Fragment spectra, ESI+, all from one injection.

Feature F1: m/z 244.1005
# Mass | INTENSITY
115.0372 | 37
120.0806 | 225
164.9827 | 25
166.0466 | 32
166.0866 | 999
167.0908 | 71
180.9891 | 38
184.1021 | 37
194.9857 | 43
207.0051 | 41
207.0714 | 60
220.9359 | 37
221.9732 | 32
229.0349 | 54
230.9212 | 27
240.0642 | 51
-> Small ions: 120.0806 C8H10N+. Ranked ion formulas (unconfirmed): C11H18NO3S+ (40% of fragment height). RT 1.1 min.

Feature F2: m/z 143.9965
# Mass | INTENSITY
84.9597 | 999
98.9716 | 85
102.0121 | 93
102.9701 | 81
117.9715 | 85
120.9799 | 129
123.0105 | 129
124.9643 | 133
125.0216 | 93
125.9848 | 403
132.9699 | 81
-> Likely inorganic or metal-containing ion. Confidence 0.80. RT 1.1 min.

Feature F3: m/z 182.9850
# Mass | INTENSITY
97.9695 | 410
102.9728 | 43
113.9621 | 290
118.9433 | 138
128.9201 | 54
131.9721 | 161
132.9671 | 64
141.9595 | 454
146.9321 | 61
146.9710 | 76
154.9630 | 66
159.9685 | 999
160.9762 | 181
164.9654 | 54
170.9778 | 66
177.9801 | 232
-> Likely inorganic or metal-containing ion. Confidence 0.80. RT 1.2 min.

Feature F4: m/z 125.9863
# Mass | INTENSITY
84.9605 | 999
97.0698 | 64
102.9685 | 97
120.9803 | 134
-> Likely calcium adduct ion: CaC3H4NO2+. Confidence 0.65. RT 1.2 min.

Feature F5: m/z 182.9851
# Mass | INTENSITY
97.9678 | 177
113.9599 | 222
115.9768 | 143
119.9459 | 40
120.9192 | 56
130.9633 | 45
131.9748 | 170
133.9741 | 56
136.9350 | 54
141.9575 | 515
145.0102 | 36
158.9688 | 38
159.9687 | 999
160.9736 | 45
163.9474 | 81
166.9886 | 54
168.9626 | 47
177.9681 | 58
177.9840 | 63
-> Likely inorganic or metal-containing ion. Confidence 0.80. RT 1.3 min.

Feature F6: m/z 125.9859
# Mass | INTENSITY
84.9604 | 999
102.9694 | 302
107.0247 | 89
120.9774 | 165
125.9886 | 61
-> Likely calcium adduct ion: CaC3H4NO2+. Confidence 0.65. RT 1.3 min.

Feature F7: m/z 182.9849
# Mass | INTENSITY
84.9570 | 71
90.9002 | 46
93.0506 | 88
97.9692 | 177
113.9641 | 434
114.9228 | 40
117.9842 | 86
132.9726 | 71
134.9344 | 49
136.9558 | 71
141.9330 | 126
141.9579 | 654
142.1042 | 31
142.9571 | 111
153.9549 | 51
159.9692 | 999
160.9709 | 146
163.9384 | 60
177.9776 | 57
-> Likely inorganic or metal-containing ion. Confidence 0.80. RT 1.3 min.

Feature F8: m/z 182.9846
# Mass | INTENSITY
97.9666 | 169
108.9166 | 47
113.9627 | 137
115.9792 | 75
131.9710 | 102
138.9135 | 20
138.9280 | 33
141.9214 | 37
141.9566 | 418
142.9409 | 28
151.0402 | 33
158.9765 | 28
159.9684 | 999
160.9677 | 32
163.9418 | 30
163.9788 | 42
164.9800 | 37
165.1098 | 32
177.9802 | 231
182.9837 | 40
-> Likely inorganic or metal-containing ion. Confidence 0.80. RT 1.3 min.

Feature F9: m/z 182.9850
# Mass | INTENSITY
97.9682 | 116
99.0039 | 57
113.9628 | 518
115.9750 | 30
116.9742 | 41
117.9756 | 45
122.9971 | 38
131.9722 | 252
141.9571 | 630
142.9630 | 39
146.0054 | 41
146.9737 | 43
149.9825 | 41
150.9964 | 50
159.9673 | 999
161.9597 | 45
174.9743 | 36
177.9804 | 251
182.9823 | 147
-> Likely inorganic or metal-containing ion. Confidence 0.80. RT 1.4 min.

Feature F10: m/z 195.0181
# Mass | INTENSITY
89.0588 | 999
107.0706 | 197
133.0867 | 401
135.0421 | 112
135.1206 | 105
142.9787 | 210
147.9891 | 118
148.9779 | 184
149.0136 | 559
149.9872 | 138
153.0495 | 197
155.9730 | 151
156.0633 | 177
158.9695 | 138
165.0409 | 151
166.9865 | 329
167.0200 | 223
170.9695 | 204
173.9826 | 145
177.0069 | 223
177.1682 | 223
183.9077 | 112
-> Likely inorganic or metal-containing ion. A better scan would help confirm this. Confidence 0.69. RT 1.4 min.

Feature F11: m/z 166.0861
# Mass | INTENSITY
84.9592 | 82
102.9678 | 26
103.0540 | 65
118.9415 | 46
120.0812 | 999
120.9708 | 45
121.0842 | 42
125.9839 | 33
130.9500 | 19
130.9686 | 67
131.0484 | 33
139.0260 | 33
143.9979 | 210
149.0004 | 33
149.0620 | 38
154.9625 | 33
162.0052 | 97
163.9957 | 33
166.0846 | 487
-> Likely Phenylalanine, NC(Cc1ccccc1)C(=O)O (C9H11NO2, [M+H]+). A better scan would help confirm this. Confidence 0.83. RT 1.4 min.
Structure candidates for C9H11NO2 [M+H]+, most likely first: Phenylalanine, NC(Cc1ccccc1)C(=O)O, p=0.83; not listed, p=0.17
Assigned peaks: 103.0540 = C8H7+ (CH5NO2 lost); 120.0812 = C8H10N+ phenylalanine immonium; 166.0846 = precursor

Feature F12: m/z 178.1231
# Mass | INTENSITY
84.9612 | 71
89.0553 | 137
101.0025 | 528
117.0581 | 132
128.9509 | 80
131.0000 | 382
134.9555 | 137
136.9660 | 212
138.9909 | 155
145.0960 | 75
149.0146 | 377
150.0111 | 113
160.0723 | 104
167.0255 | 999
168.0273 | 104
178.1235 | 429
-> Ion formula probably C11H16NO+. A better scan would help confirm this. Much of the strong signal is not assigned to this ion. RT 1.4 min.

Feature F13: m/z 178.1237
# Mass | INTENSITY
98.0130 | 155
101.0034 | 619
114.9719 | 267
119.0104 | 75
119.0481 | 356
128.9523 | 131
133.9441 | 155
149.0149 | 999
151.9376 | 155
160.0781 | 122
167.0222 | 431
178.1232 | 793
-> Ion formula probably C11H16NO+. A better scan would help confirm this. Much of the strong signal is not assigned to this ion. RT 1.5 min.

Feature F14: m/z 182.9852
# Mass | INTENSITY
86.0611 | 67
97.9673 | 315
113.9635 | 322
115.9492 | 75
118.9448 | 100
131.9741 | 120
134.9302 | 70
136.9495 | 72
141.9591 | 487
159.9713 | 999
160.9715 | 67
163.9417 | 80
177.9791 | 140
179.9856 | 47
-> Likely inorganic or metal-containing ion. Confidence 0.80. RT 1.5 min.

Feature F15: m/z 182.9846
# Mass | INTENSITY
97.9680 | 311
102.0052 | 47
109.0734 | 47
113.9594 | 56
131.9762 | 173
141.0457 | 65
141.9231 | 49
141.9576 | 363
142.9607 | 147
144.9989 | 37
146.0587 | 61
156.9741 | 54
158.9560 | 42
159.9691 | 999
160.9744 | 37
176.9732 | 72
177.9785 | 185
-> Likely inorganic or metal-containing ion. Confidence 0.80. RT 1.5 min.

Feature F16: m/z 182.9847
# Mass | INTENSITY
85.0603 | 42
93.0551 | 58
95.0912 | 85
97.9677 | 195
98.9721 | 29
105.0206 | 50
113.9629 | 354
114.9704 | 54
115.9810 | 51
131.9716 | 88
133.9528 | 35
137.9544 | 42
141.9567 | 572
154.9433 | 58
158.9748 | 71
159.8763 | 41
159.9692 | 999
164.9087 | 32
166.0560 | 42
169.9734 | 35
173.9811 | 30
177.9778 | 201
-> Likely inorganic or metal-containing ion. Confidence 0.80. RT 1.5 min.

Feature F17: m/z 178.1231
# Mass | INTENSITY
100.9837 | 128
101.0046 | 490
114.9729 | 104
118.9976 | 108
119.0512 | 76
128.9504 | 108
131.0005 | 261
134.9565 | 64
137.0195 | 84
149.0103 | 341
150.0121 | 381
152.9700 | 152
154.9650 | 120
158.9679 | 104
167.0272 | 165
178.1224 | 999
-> Composition C11H16NO+; not identified further. A better scan would help confirm this. Much of the strong signal is not assigned to this ion. RT 1.6 min.

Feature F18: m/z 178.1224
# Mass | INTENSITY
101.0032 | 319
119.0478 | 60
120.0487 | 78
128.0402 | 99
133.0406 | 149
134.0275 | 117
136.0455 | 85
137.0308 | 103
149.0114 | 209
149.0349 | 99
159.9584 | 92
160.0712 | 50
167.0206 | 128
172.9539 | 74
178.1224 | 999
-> Ion formula probably C11H16NO+. A better scan would help confirm this. RT 1.6 min.

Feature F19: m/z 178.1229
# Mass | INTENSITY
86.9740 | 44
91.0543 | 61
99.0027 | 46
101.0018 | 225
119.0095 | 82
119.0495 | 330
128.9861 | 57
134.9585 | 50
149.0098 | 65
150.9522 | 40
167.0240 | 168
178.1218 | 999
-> Composition C11H16NO+; not identified further. RT 1.6 min.

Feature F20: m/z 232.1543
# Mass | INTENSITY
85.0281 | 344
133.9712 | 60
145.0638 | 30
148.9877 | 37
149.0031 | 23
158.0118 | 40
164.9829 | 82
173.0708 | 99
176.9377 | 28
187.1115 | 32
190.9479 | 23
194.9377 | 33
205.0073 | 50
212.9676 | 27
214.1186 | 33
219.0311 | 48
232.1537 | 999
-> Ion formula probably C11H22NO4+. RT 1.7 min.

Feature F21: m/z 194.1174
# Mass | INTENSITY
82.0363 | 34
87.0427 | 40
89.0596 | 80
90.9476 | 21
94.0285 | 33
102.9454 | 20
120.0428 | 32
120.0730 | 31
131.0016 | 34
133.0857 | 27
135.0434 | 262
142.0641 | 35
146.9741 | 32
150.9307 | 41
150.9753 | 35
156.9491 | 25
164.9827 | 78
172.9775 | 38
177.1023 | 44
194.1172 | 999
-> Ion C11H16NO2+, likely [M+H]+ of C11H15NO2; structure open. RT 1.7 min.

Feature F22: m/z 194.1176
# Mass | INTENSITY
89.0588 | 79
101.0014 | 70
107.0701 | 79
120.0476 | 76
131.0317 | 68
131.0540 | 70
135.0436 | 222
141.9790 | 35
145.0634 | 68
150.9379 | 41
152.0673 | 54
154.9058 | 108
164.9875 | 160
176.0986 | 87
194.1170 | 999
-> Ion formula probably C11H16NO2+. RT 1.7 min.

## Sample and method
Organism or sample type: Mus musculus
Acquired on: maXis
Sample metadata: health: autism spectrum disorder model
Project: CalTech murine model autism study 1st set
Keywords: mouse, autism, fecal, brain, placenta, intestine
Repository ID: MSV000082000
